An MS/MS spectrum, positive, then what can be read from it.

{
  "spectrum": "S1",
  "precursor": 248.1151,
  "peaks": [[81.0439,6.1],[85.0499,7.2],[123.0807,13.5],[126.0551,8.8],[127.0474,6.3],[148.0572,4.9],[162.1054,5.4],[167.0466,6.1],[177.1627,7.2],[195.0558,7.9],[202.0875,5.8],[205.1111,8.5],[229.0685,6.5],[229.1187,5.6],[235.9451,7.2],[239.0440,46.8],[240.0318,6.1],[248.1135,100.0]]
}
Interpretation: Fragments with one fitting formula: 126.0551 C6H8NO2+, 123.0807 C8H11O+. RT 0.5 min.

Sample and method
Source: Homo sapiens
MS platform: maXis impact HD
Preparation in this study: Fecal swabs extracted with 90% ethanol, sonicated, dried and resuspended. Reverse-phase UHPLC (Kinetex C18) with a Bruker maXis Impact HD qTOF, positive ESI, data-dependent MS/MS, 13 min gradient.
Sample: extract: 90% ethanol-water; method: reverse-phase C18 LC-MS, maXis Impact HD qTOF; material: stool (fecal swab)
Dataset: American Gut Phase 1 - Metabolomics
Tags: human, stool, fecal, metabolome
MassIVE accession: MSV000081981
